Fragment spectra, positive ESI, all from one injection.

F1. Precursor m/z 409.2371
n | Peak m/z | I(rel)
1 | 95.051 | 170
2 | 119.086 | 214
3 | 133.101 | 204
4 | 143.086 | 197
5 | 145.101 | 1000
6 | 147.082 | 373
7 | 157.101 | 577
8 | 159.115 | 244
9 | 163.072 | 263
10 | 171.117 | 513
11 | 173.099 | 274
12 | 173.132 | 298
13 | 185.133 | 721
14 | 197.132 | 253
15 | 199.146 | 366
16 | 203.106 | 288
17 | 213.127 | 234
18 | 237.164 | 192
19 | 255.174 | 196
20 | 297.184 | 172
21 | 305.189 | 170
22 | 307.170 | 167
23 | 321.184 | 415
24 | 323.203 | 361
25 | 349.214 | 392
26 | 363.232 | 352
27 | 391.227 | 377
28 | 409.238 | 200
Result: Tentative composition C26H33O4+. (p = 0.79). Retention time: 6.6 min.
Assigned peaks: 409.238 precursor; 391.227 C26H31O3+; 363.232 C25H31O2+; 321.184 C22H25O2+; 307.170 C21H23O2+; 305.189 C22H25O+; 297.184 C20H25O2+; 255.174 C18H23O+; 237.164 C18H21+; 213.127 C15H17O+; 203.106 C13H15O2+; 197.132 C15H17+; 185.133 C14H17+; 173.132 C13H17+; 171.117 C13H15+; 157.101 C12H13+; 145.101 C11H13+; 143.086 C11H11+; 133.101 C10H13+; 119.086 C9H11+

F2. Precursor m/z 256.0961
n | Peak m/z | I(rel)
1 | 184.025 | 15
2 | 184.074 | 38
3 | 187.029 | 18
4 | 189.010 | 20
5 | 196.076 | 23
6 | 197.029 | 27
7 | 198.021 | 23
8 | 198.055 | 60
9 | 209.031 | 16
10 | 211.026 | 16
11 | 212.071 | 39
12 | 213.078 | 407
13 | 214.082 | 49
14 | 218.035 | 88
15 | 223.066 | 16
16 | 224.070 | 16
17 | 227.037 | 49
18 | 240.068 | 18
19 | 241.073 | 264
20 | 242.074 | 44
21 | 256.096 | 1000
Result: Tentative formulas, best first: C15H14NO3+ 0.85. Top candidate: [M+H]+ of C15H13NO3. If C15H14NO3+: fragment formulas: 212.071 C13H10NO2+, 198.055 C12H8NO2+, 196.076 C13H10NO+. Retention time: 6.0 min.

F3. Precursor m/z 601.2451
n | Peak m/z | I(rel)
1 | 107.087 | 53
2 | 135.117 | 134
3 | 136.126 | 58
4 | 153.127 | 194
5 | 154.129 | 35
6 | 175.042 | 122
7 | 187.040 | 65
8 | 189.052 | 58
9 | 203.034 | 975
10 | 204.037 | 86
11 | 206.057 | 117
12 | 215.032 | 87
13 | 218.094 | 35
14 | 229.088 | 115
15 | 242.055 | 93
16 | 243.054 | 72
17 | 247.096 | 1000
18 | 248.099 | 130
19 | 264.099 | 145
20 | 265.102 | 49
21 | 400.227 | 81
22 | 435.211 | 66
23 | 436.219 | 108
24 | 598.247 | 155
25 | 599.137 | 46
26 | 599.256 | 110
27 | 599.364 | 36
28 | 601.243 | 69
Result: Low-mass fragments fit 153.127 C10H17O+, 135.117 C10H15+. Retention time: 7.6 min.

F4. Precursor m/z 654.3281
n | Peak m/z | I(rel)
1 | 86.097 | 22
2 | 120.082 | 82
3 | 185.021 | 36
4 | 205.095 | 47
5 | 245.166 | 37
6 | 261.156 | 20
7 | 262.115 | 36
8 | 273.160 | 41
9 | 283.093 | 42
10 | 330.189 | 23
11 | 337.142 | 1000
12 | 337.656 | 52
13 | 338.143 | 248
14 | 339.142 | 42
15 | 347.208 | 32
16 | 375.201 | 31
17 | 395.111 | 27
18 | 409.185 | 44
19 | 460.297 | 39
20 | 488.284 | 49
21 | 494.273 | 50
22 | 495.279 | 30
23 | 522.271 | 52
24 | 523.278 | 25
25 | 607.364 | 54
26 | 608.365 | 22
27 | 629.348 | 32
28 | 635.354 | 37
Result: Tentative composition C37H44N5O6+. (p = 0.65). Retention time: 6.0 min.
Assigned peaks: 522.271 C28H36N5O5+; 337.142 C19H19N3O3+•; 283.093 C12H15N2O6+; 273.160 C16H21N2O2+; 120.082 C8H10N+

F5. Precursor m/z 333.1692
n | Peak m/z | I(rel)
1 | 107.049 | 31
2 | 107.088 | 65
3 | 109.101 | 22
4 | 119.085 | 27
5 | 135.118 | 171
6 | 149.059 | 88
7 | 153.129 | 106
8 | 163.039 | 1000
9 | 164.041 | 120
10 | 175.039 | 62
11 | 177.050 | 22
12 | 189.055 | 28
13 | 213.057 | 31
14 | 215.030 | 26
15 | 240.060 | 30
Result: [M+H]+ of C19H24O5; a weak lead is Marmin, CC(=CCOc1ccc2ccc(=O)oc2c1)CCC(O)C(C)(C)O or something close to it. (p = 0.51). Retention time: 6.8 min.
Assigned peaks: 175.039 C10H7O3+; 163.039 C9H7O3+; 149.059 C9H9O2+; 135.118 C10H15+
Chance of each structure for C19H24O5 [M+H]+: Marmin, CC(=CCOc1ccc2ccc(=O)oc2c1)CCC(O)C(C)(C)O 36%; other 64%

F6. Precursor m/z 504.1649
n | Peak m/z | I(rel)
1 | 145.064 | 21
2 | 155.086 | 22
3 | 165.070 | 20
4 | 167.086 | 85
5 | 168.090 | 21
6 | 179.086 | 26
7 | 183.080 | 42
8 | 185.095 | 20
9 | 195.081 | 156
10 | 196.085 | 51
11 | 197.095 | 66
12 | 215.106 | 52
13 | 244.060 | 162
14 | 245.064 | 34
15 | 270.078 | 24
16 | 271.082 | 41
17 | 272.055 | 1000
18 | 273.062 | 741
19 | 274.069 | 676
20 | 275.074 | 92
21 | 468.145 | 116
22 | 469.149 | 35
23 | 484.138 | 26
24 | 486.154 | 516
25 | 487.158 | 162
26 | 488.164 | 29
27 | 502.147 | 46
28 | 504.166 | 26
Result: Precursor loses H2O to 486.154, 2 H2O to 468.145. Retention time: 5.4 min.

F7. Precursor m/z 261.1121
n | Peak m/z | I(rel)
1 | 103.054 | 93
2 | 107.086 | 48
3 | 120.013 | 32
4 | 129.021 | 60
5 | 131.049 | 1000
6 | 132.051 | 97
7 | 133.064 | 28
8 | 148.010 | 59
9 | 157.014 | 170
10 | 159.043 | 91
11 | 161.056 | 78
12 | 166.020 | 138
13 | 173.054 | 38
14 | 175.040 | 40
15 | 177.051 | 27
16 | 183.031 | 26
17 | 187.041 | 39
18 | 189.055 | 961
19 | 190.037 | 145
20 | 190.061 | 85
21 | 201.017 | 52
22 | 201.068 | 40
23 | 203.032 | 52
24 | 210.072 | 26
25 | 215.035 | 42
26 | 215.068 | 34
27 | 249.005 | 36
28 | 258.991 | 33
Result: [M+H-H2O]+ of C15H18O5; best candidate, uncertain: Meranzin, COc1ccc2ccc(=O)oc2c1CC(O)C(C)(C)O. This ion alone may not settle the call. (p = 0.51). Retention time: 6.7 min.
Assigned peaks: 189.055 C11H9O3+; 175.040 C10H7O3+; 131.049 C9H7O+; 107.086 C8H11+; 103.054 C8H7+

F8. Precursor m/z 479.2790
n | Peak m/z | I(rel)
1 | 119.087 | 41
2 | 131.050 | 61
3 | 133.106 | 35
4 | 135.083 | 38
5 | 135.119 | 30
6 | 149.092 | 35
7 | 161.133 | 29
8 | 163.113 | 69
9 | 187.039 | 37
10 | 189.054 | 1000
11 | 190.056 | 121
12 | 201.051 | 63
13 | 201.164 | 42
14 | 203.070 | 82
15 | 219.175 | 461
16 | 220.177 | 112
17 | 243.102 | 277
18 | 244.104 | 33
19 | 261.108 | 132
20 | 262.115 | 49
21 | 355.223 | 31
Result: Tentative composition C30H39O5+. (p = 0.59). Retention time: 8.5 min.
Assigned peaks: 243.102 C15H15O3+; 219.175 C15H23O+; 203.070 C12H11O3+; 201.164 C15H21+; 189.054 C11H9O3+; 131.050 C9H7O+

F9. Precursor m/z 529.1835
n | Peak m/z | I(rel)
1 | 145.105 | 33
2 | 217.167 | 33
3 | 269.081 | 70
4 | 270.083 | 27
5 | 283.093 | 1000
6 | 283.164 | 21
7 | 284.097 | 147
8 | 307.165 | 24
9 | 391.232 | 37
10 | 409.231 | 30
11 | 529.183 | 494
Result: C29H30NaO8+; most likely C29H30O8 as [M+Na]+. No structure assigned. Class: Coumarins and derivatives. This ion alone may not settle the call. (p = 0.83). Retention time: 6.6 min.
Assigned peaks: 529.183 precursor; 283.093 C15H16NaO4+; 269.081 C16H13O4+

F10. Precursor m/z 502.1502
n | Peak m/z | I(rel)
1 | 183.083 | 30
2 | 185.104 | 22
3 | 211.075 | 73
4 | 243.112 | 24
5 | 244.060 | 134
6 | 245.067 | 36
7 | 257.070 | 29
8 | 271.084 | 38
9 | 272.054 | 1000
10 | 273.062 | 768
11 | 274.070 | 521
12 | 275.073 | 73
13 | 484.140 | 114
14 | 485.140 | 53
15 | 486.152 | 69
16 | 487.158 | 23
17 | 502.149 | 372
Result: Precursor loses H2O to 484.140. Tentative formulas, best first: C20H28N3O10S+ 0.08. Retention time: 5.7 min.

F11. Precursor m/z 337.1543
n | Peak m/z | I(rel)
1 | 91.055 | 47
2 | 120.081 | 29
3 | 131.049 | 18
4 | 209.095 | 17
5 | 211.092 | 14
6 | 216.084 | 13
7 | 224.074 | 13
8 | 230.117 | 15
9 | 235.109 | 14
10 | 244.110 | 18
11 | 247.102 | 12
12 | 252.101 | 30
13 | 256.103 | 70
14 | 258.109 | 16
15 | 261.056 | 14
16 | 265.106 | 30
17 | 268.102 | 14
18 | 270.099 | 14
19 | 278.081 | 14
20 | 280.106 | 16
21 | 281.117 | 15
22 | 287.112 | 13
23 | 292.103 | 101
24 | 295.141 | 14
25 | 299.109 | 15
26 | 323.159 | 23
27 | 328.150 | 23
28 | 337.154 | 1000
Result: Precursor loses C3H9N to 278.081. Low-mass fragments fit 120.081 C8H10N+. Commonly read as 120.081 (phenylalanine immonium), though other structures fit. Retention time: 6.0 min.

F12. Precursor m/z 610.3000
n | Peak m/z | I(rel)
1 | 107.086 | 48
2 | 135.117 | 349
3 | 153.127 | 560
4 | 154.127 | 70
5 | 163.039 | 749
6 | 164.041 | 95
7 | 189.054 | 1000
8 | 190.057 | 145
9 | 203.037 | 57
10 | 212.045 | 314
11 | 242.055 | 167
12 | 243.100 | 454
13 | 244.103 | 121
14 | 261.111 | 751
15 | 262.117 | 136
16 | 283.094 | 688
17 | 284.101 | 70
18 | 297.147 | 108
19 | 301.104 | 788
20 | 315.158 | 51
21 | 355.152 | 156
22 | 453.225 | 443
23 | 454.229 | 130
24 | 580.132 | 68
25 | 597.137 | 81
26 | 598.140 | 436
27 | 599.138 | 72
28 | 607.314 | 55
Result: Tentative composition C34H44NO9+. This ion alone may not settle the call. Retention time: 7.0 min.

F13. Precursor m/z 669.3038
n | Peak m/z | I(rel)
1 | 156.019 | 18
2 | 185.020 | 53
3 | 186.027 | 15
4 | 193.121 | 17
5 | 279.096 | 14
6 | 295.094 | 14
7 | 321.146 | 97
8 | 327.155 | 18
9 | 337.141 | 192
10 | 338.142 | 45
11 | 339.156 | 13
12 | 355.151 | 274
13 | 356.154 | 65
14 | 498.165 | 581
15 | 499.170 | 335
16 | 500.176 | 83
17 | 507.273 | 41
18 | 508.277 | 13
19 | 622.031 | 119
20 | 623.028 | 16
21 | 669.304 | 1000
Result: C38H46NaO9+; most likely C38H46O9 as [M+Na]+. No structure assigned. A better scan would help confirm this. (p = 0.78). Retention time: 7.6 min.
Assigned peaks: 669.304 precursor; 498.165 C28H27NaO7+•; 355.151 C19H24NaO5+; 337.141 C19H22NaO4+; 321.146 C19H22NaO3+; 185.020 C9H6NaO3+
Chance of each structure for C38H46O9 [M+Na]+: CC(=CCOc1ccc2ccc(=O)oc2c1)CCC(OC(CCC(C)=CCOc1ccc2ccc(=O)oc2c1)C(C)(C)O)C(C)(C)O (in silico) 12%; other 88%

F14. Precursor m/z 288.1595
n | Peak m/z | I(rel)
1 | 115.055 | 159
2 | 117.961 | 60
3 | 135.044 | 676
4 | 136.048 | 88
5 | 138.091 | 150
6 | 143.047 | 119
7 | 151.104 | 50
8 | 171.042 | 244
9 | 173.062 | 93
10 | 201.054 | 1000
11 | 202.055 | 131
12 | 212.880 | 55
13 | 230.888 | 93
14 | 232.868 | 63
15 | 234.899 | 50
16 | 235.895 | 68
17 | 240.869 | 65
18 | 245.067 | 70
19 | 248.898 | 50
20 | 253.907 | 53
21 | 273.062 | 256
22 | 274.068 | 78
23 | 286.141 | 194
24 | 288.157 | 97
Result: C17H22NO3+; most likely C17H21NO3 as [M+H]+. No structure assigned. Class: Benzodioxoles. A better scan would help confirm this. (p = 0.86). Retention time: 10.6 min.
Assigned peaks: 288.157 precursor; 201.054 C12H9O3+; 138.091 C8H12NO+; 135.044 C8H7O2+; 115.055 C9H7+

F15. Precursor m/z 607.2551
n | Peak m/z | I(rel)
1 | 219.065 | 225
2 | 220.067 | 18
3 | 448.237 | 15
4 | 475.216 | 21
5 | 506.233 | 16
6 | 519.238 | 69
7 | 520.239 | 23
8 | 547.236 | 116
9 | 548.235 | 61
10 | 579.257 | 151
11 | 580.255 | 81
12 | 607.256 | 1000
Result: Tentative composition C35H35N4O6+. This spectrum alone may not be enough to confirm it. Retention time: 8.2 min.

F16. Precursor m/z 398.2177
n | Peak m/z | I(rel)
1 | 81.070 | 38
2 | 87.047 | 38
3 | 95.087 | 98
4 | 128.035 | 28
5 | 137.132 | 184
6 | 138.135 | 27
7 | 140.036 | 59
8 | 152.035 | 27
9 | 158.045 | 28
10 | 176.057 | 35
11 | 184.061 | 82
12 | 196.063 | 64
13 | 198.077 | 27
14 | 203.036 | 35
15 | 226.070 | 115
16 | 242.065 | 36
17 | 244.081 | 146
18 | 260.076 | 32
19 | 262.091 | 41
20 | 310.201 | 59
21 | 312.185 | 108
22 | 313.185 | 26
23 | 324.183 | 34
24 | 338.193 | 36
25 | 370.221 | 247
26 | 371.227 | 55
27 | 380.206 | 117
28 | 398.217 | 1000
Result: Low-mass fragments fit 137.132 C10H17+, 81.070 C6H9+. Retention time: 5.4 min.

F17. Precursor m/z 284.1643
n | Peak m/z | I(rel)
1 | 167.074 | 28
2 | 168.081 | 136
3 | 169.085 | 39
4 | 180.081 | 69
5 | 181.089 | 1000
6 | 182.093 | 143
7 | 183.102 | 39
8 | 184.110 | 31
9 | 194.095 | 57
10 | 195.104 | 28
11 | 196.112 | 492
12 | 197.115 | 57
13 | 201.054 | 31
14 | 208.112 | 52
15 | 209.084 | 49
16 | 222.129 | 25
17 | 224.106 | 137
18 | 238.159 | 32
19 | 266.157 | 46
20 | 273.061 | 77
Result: C18H22NO2+; most likely C18H21NO2 as [M+H]+. No structure assigned. (p = 0.88). Retention time: 6.1 min.
Assigned peaks: 224.106 C15H14NO+; 208.112 C15H14N+; 196.112 C14H14N+; 181.089 C13H11N+•; 180.081 C13H10N+; 168.081 C12H10N+

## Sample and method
Source given for the study: food metagenome
Acquired on: maXis
Preparation in this study: Standard ethanol extraction; C18 reversed-phase UHPLC; Bruker maXis Impact QTOF, positive polarity data-dependent LC-MS/MS.
Sample: extract: ethanol; method: dilution 5x; material: polluted orange outer skin, washed (unexposed to air)
Title: GFOP - Food - Plate16 fruit/veg
Keywords: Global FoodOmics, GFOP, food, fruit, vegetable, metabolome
